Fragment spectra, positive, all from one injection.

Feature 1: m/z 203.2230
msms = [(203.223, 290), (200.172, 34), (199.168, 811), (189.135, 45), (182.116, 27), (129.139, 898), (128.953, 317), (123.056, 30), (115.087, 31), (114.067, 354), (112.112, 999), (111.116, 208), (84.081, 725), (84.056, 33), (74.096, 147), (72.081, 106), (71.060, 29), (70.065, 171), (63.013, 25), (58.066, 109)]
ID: Fragments with one fitting formula: 74.096 C4H12N+, 72.081 C4H10N+, 58.066 C3H8N+. Formula: undetermined. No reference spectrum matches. It comes off at 20.0 min.

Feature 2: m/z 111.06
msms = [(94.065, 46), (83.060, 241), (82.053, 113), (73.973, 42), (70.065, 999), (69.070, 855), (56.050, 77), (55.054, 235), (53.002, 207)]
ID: Formula: undetermined. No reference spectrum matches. It comes off at 23.7 min.

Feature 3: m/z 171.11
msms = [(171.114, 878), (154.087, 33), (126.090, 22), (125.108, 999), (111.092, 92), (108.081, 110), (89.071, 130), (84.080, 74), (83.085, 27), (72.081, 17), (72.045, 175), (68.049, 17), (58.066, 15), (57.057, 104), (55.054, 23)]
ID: Fragments with one fitting formula: 89.071 C3H9N2O+. Formula: undetermined. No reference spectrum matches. It comes off at 21.9 min.

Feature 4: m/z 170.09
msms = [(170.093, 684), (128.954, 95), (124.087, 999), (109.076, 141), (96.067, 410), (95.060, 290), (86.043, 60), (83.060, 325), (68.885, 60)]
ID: Fragments with one fitting formula: 83.060 C4H7N2+. Formula: undetermined. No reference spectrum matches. It comes off at 21.3 min.

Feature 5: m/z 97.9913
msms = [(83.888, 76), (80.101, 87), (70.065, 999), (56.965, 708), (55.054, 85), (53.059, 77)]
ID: Formula: undetermined. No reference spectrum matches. It comes off at 17.5 min.

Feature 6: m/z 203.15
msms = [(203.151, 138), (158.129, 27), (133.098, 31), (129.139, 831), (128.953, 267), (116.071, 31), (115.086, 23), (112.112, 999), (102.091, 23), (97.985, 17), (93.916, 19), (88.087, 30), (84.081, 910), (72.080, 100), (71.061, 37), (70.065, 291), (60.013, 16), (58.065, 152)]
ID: Fragments with one fitting formula: 112.112 C7H14N+, 84.081 C5H10N+, 72.080 C4H10N+, 70.065 C4H8N+, 58.065 C3H8N+. Formula: undetermined. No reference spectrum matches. It comes off at 19.1 min.

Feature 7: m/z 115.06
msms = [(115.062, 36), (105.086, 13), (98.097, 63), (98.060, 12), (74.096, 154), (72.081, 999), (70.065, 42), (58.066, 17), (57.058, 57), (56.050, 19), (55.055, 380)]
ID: Formula: undetermined. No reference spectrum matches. It comes off at 19.9 min.

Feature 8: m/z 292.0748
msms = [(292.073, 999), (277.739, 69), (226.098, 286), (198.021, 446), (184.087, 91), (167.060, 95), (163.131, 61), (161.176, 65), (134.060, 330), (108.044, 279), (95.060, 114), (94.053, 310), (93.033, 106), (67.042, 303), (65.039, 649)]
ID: Fragments with one fitting formula: 108.044 C6H6NO+, 95.060 C5H7N2+, 93.033 C6H5O+, 65.039 C5H5+. Formula: undetermined. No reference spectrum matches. It comes off at 20.4 min.

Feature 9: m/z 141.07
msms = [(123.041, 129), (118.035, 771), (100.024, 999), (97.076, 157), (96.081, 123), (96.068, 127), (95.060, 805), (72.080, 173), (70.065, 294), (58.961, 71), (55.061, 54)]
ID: Formula: undetermined. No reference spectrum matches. It comes off at 21.6 min.

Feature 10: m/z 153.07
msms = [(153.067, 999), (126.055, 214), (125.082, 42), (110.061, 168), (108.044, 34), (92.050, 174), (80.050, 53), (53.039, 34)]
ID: Formula: undetermined. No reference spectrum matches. It comes off at 22.0 min.

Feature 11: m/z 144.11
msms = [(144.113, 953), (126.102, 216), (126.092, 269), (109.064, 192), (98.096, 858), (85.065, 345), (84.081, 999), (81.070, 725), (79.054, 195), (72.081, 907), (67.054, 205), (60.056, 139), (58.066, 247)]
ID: Formula: undetermined. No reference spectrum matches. It comes off at 19.6 min.

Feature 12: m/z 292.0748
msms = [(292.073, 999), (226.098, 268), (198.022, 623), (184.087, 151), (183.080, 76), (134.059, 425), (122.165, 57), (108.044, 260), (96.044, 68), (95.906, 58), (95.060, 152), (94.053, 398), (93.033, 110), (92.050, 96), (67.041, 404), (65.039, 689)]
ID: Fragments with one fitting formula: 108.044 C6H6NO+, 96.044 C5H6NO+, 95.060 C5H7N2+, 93.033 C6H5O+, 92.050 C6H6N+, 65.039 C5H5+. Formula: undetermined. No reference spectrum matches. It comes off at 22.5 min.

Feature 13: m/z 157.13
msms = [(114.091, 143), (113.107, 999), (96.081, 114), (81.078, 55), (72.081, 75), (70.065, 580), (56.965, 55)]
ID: Formula: undetermined. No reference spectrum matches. It comes off at 24.0 min.

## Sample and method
Organism or sample type: Homo sapiens
MS platform: Q Exactive
Smoking: NonSmoker
Method: pHILIC, Q Exactive, positive mode MS/MS
Clinical group: resistant hypertension patients
Extract: chloroform/methanol/water (1:3:1)
Material: urine
Project: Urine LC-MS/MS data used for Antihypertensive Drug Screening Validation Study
